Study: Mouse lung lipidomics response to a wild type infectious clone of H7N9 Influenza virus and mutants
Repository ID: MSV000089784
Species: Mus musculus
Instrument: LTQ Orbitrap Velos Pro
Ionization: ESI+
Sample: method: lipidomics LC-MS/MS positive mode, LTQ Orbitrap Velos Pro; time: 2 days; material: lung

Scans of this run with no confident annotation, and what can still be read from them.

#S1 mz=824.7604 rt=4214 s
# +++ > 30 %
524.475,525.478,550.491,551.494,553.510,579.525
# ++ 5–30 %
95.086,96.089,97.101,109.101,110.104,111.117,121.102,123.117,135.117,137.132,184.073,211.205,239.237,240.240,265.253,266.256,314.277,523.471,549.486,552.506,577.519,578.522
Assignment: Ion formula probably C51H100NO6+. The selected precursor is its M+2 isotope peak.

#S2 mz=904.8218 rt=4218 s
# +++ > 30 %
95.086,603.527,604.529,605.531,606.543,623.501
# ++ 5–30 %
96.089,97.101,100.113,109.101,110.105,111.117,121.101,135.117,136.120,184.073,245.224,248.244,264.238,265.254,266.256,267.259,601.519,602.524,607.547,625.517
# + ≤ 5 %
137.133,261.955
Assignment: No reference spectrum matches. No formula scored well. Low-mass fragments fit 135.117 C10H15+, 121.101 C9H13+, 111.117 C8H15+, 109.101 C8H13+, 100.113 C6H14N+, 97.101 C7H13+, 95.086 C7H11+.

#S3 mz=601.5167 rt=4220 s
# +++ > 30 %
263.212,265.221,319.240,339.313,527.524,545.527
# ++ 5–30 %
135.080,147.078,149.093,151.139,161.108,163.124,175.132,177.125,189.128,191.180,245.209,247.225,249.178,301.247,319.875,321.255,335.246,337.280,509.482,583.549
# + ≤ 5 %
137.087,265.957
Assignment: Ion formula probably C39H69O4+. A better scan would help confirm this.

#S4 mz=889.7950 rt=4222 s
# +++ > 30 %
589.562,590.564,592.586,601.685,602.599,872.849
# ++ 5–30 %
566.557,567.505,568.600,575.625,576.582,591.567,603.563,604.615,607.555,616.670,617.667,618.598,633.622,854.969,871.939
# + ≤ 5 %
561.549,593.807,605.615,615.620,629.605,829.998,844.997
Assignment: Ion formula probably C55H105N2O6+. This ion alone may not settle the call.

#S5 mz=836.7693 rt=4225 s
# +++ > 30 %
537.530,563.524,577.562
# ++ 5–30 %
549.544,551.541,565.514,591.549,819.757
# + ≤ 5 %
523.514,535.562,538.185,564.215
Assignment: Ion formula probably C52H102NO6+.

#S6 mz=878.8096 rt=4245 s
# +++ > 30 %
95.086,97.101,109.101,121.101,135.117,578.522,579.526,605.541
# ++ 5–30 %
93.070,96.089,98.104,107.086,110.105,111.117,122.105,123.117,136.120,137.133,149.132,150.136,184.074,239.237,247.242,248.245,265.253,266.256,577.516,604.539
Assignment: Ion formula probably C55H106NO6+. The selected precursor is its M+2 isotope peak.

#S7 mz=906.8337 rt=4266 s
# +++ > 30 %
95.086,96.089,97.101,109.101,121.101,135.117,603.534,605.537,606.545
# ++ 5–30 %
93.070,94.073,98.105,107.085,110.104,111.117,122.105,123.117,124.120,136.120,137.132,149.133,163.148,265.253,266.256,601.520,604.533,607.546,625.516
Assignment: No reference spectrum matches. No formula scored well. Low-mass fragments fit 163.148 C12H19+, 149.133 C11H17+, 137.132 C10H17+, 135.117 C10H15+, 123.117 C9H15+, 121.101 C9H13+, 111.117 C8H15+, 109.101 C8H13+, 107.085 C8H11+, 97.101 C7H13+, 95.086 C7H11+, 93.070 C7H9+.

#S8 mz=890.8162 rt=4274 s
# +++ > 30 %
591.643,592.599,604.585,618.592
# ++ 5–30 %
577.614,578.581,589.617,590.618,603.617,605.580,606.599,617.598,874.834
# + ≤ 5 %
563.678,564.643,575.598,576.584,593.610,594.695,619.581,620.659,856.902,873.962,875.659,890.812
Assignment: Ion formula probably C56H108NO6+.

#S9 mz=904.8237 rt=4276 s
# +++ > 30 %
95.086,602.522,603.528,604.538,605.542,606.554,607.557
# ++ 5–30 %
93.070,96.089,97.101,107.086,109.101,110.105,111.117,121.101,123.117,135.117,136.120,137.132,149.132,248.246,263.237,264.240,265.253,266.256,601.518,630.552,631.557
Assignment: Ion formula C57H108NO6+; adduct and structure open. The selected precursor is its M+2 isotope peak.

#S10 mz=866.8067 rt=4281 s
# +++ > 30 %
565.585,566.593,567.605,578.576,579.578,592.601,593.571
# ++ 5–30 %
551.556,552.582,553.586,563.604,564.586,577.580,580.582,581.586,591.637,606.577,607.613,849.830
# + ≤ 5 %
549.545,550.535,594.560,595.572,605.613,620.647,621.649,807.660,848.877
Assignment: Ion formula C54H106NO6+; adduct and structure open. The selected precursor is its M+2 isotope peak.

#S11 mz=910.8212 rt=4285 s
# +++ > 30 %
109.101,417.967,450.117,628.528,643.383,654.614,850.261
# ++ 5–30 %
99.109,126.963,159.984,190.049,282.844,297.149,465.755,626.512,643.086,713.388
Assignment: Ion formula C59H108NO5+; adduct and structure open. A better scan would help confirm this.

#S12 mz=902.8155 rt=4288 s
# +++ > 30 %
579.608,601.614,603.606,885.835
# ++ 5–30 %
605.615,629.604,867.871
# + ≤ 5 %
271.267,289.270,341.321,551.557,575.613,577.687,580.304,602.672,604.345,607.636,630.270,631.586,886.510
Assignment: Ion formula probably C57H108NO6+.
Assigned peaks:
- 603.606 C41H79O2+
- 579.608 C39H79O2+

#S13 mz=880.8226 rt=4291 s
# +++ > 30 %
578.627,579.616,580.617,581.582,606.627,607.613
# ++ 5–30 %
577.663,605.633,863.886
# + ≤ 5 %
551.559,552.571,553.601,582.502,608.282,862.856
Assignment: Ion formula probably C55H108NO6+. The selected precursor is its M+2 isotope peak.

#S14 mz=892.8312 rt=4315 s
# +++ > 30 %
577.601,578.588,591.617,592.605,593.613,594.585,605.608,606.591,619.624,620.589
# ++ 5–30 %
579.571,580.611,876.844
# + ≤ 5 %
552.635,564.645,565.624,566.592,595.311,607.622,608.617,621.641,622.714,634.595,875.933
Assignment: Ion formula probably C56H110NO6+.

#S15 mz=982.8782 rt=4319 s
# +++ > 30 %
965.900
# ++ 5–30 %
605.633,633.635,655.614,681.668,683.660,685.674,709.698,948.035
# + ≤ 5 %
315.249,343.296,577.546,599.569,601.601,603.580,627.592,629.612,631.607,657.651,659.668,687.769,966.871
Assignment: Ion formula C63H116NO6+; adduct and structure open. A better scan would help confirm this. Some main peaks are unassigned, so the spectrum may be mixed.

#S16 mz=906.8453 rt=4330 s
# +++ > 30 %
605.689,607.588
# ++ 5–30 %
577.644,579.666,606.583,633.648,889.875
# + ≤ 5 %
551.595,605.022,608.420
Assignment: Ion formula C57H112NO6+; adduct and structure open. A better scan would help confirm this.

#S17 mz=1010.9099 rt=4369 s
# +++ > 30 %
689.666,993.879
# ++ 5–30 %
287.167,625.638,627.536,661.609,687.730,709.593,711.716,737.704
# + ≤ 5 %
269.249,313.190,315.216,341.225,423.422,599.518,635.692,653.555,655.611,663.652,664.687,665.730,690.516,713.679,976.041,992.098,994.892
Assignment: Ion formula probably C65H120NO6+.

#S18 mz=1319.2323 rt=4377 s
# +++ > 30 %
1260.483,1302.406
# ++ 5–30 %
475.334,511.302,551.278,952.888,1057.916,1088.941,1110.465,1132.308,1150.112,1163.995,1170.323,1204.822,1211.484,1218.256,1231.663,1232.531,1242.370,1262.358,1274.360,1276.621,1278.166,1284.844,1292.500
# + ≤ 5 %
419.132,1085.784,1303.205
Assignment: Ion formula probably C90H160NO4+. This ion alone may not settle the call. Some main peaks are unassigned, so the spectrum may be mixed.

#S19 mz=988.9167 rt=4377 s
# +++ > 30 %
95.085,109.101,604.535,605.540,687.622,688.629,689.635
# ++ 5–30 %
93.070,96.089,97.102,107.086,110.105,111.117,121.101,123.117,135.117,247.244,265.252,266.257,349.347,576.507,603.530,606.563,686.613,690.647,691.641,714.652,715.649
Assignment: Ion formula probably C63H120NO6+. The selected precursor is its M+2 isotope peak.
